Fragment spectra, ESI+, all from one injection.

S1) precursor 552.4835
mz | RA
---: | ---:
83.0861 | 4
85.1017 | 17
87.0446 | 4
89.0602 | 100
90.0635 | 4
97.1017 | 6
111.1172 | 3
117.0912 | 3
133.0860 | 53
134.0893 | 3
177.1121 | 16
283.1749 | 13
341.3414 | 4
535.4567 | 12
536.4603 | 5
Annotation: [M+NH4]+ of C30H62O7; probably CCCCCCCCCCCCCCCCCCOCCOCCOCCOCCOCCOCCO or a near isomer. Estimated probability 0.71. RT 379 s.
Candidates for C30H62O7 [M+NH4]+, with the chance of each: CCCCCCCCCCCCCCCCCCOCCOCCOCCOCCOCCOCCO (71%); none of these (29%)
Annotated peaks: 535.4567 C30H63O7+ (NH3 lost); 283.1749 C12H27O7+; 97.1017 C7H13+; 85.1017 C6H13+; 83.0861 C6H11+

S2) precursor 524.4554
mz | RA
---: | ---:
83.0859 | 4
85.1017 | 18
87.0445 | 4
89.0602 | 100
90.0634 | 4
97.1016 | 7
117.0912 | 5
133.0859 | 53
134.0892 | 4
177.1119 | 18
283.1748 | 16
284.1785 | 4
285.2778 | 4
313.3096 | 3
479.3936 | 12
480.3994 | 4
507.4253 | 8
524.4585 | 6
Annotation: Small ions: 133.0859 C6H13O3+, 117.0912 C6H13O2+, 97.1016 C7H13+, 89.0602 C4H9O2+, 85.1017 C6H13+. Often a marker: 133.0859 (polyethylene glycol unit), 89.0602 (polyethylene glycol unit); isomers are possible. No confident formula. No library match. RT 367 s.

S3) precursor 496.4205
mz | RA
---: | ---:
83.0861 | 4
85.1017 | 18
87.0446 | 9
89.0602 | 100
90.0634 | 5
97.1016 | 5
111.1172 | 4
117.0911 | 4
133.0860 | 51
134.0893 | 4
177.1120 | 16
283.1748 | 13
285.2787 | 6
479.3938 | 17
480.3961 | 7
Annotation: [M+NH4]+ of C26H54O7; a weak lead is 3,6,9,12,15,18-Hexaoxadotriacontan-1-ol, CCCCCCCCCCCCCCOCCOCCOCCOCCOCCOCCO or something close to it. Estimated probability 0.59. RT 369 s.
Candidates for C26H54O7 [M+NH4]+, with the chance of each: 3,6,9,12,15,18-Hexaoxadotriacontan-1-ol, CCCCCCCCCCCCCCOCCOCCOCCOCCOCCOCCO (59%); none of these (41%)
Annotated peaks: 479.3938 C26H55O7+ (NH3 lost); 283.1748 C12H27O7+; 97.1016 C7H13+; 87.0446 C4H7O2+; 85.1017 C6H13+

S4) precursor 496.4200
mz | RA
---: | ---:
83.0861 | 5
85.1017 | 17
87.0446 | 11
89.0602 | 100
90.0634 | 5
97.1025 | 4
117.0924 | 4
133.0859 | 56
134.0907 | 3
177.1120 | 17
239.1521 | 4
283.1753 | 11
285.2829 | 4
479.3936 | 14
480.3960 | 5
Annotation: [M+NH4]+ of C26H54O7; a weak lead is 3,6,9,12,15,18-Hexaoxadotriacontan-1-ol, CCCCCCCCCCCCCCOCCOCCOCCOCCOCCOCCO or something close to it. Estimated probability 0.59. RT 375 s.
Candidates for C26H54O7 [M+NH4]+, with the chance of each: 3,6,9,12,15,18-Hexaoxadotriacontan-1-ol, CCCCCCCCCCCCCCOCCOCCOCCOCCOCCOCCO (59%); none of these (41%)
Annotated peaks: 479.3936 C26H55O7+ (NH3 lost); 283.1753 C12H27O7+; 87.0446 C4H7O2+; 85.1017 C6H13+; 83.0861 C6H11+

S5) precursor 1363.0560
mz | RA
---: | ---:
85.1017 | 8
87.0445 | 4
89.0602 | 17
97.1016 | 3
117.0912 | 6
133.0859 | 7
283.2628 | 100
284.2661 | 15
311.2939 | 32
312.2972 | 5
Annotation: Small ions: 133.0859 C6H13O3+, 117.0912 C6H13O2+, 89.0602 C4H9O2+, 85.1017 C6H13+. Often a marker: 89.0602 (polyethylene glycol unit); isomers are possible. No confident formula. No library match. RT 368 s.

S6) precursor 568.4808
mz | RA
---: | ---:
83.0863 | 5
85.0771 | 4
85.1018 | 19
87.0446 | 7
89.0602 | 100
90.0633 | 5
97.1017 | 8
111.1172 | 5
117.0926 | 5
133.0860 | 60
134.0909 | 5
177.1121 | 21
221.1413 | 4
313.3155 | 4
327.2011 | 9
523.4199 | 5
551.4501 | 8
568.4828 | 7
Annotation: [M+NH4]+ of C30H62O8; a weak lead is CCCCCCCCCCCCCCCCOCCOCCOCCOCCOCCOCCOCCO or something close to it. Class: Organooxygen compounds. Estimated probability 0.69. RT 371 s.
Candidates for C30H62O8 [M+NH4]+, with the chance of each: CCCCCCCCCCCCCCCCOCCOCCOCCOCCOCCOCCOCCO (69%); none of these (31%)
Annotated peaks: 568.4828 C30H66NO8+ (precursor); 523.4199 C28H59O8+ (C2H7N lost); 327.2011 C14H31O8+; 111.1172 C8H15+; 97.1017 C7H13+; 87.0446 C4H7O2+; 85.1018 C6H13+; 83.0863 C6H11+

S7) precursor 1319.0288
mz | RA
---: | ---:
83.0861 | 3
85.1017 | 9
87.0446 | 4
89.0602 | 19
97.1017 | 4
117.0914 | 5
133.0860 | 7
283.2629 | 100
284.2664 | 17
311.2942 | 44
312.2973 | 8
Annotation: Likely formula C35H70O10 ([2M+NH4]+, ion C70H144NO20+). Another ion of the same compound would help confirm this. Estimated probability 0.84. RT 380 s.
Annotated peaks: 311.2942 C20H39O2+; 283.2629 C18H35O2+; 117.0914 C6H13O2+; 85.1017 C6H13+

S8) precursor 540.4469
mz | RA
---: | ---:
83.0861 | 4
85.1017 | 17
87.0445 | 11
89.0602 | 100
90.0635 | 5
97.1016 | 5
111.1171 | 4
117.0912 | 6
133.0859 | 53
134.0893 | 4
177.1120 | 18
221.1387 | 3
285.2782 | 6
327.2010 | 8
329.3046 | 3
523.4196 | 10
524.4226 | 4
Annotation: [M+NH4]+ of C28H58O8; a weak lead is CCCCCCCCCCCCCCOCCOCCOCCOCCOCCOCCOCCO or something close to it. Estimated probability 0.53. RT 369 s.
Candidates for C28H58O8 [M+NH4]+, with the chance of each: CCCCCCCCCCCCCCOCCOCCOCCOCCOCCOCCOCCO (53%); none of these (47%)
Annotated peaks: 523.4196 C28H59O8+ (NH3 lost); 327.2010 C14H31O8+; 285.2782 C18H37O2+; 117.0912 C6H13O2+; 97.1016 C7H13+; 87.0445 C4H7O2+; 85.1017 C6H13+; 83.0861 C6H11+

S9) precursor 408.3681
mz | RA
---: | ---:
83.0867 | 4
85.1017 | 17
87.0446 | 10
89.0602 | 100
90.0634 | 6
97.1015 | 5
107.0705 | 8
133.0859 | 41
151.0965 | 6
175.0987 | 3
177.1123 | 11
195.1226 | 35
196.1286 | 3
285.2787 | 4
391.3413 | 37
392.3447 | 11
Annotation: [M+NH4]+ of C22H46O5; a weak lead is 2-[2-[2-(2-tetradecoxyethoxy)ethoxy]ethoxy]ethanol, CCCCCCCCCCCCCCOCCOCCOCCOCCO or something close to it. Class: Organooxygen compounds. Estimated probability 0.69. RT 372 s.
Candidates for C22H46O5 [M+NH4]+, with the chance of each: 2-[2-[2-(2-tetradecoxyethoxy)ethoxy]ethoxy]ethanol, CCCCCCCCCCCCCCOCCOCCOCCOCCO (69%); none of these (31%)
Annotated peaks: 391.3413 C22H47O5+ (NH3 lost); 195.1226 C8H19O5+; 151.0965 C6H15O4+; 107.0705 C4H11O3+; 97.1015 C7H13+; 87.0446 C4H7O2+; 85.1017 C6H13+

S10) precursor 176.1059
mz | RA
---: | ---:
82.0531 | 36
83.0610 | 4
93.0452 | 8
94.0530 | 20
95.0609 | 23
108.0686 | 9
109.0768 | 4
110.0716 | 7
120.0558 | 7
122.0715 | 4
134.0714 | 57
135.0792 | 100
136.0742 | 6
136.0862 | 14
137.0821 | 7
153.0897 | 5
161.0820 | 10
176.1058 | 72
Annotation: Small ions: 137.0821 C6H9N4+, 134.0714 C7H8N3+, 120.0558 C6H6N3+, 110.0716 C5H8N3+. No confident formula. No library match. RT 380 s.

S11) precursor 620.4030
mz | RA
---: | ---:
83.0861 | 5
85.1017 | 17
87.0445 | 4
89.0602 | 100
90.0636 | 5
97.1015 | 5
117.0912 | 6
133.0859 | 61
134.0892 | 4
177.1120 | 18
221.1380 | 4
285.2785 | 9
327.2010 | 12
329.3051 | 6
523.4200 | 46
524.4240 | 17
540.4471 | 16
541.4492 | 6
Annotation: [M+NH4]+ of C28H58O11S; probably CCCCCCCCCCCCCCOCCOCCOCCOCCOCCOCCOCCOS(=O)(=O)O or a near isomer. Estimated probability 0.71. RT 370 s.
Candidates for C28H58O11S [M+NH4]+, with the chance of each: CCCCCCCCCCCCCCOCCOCCOCCOCCOCCOCCOCCOS(=O)(=O)O (71%); none of these (29%)
Annotated peaks: 523.4200 C28H59O8+ (H3NO3S lost); 329.3051 C20H41O3+; 327.2010 C14H31O8+; 285.2785 C18H37O2+; 177.1120 C8H17O4+; 133.0859 C6H13O3+; 117.0912 C6H13O2+; 97.1015 C7H13+; 89.0602 C4H9O2+; 87.0445 C4H7O2+; 85.1017 C6H13+; 83.0861 C6H11+

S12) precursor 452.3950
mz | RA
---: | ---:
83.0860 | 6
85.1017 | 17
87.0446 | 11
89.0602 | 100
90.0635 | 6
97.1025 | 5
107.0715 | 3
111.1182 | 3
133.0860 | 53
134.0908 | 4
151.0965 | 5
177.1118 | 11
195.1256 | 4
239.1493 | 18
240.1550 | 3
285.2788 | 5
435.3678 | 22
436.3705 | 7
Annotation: [M+NH4]+ of C24H50O6; a weak lead is CCCCCCCCCCCCCCOCCOCCOCCOCCOCCO or something close to it. Class: Organooxygen compounds. Estimated probability 0.55. RT 378 s.
Candidates for C24H50O6 [M+NH4]+, with the chance of each: CCCCCCCCCCCCCCOCCOCCOCCOCCOCCO (55%); none of these (45%)
Annotated peaks: 435.3678 C24H51O6+ (NH3 lost); 239.1493 C10H23O6+; 151.0965 C6H15O4+; 87.0446 C4H7O2+; 85.1017 C6H13+; 83.0860 C6H11+

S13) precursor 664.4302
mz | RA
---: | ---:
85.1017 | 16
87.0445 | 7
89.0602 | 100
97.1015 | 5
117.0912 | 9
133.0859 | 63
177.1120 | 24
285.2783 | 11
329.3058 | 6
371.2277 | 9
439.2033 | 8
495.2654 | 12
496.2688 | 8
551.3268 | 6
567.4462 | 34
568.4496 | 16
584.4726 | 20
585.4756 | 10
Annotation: Likely formula C30H62O12S ([M+NH4]+, ion C30H66NO12S+). Class: Organic sulfuric acids and derivatives. Estimated probability 0.90. RT 371 s.
Candidates for C30H62O12S [M+NH4]+, with the chance of each: CCCCCCCCCCCCCCOCCOCCOCCOCCOCCOCCOCCOCCOS(=O)(=O)O (50%); none of these (50%)
Annotated peaks: 567.4462 C30H63O9+ (H3NO3S lost); 551.3268 C27H51O9S+; 371.2277 C16H35O9+; 329.3058 C20H41O3+; 285.2783 C18H37O2+; 177.1120 C8H17O4+; 133.0859 C6H13O3+; 117.0912 C6H13O2+; 97.1015 C7H13+; 89.0602 C4H9O2+; 87.0445 C4H7O2+; 85.1017 C6H13+

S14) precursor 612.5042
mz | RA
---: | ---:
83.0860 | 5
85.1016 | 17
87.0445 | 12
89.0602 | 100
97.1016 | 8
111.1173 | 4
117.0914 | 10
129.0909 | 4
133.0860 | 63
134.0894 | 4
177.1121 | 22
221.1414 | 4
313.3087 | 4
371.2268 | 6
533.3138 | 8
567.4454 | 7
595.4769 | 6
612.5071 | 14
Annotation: [M+NH4]+ of C32H66O9; a weak lead is CCCCCCCCCCCCCCCCOCCOCCOCCOCCOCCOCCOCCOCCO or something close to it. Estimated probability 0.53. RT 367 s.
Candidates for C32H66O9 [M+NH4]+, with the chance of each: CCCCCCCCCCCCCCCCOCCOCCOCCOCCOCCOCCOCCOCCO (53%); none of these (47%)
Annotated peaks: 612.5071 C32H70NO9+ (precursor); 595.4769 C32H67O9+ (NH3 lost); 567.4454 C30H63O9+ (C2H7N lost); 371.2268 C16H35O9+; 129.0909 C7H13O2+; 117.0914 C6H13O2+; 111.1173 C8H15+; 97.1016 C7H13+; 87.0445 C4H7O2+; 85.1016 C6H13+; 83.0860 C6H11+

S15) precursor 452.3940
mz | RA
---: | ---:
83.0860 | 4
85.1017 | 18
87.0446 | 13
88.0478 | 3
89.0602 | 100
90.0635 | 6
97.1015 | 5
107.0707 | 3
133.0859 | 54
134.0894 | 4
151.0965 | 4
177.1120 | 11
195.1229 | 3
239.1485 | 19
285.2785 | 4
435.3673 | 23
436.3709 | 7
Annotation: [M+NH4]+ of C24H50O6; a weak lead is CCCCCCCCCCCCCCOCCOCCOCCOCCOCCO or something close to it. Estimated probability 0.55. RT 371 s.
Candidates for C24H50O6 [M+NH4]+, with the chance of each: CCCCCCCCCCCCCCOCCOCCOCCOCCOCCO (55%); none of these (45%)
Annotated peaks: 435.3673 C24H51O6+ (NH3 lost); 239.1485 C10H23O6+; 151.0965 C6H15O4+; 97.1015 C7H13+; 87.0446 C4H7O2+; 85.1017 C6H13+

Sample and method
Listed for the study as a whole: Homo sapiens, environmental samples
MS platform: Orbitrap (Q-Exactive)
Preparation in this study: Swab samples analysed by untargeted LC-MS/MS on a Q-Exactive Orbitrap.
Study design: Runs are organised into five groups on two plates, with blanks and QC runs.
Material: swab
Repository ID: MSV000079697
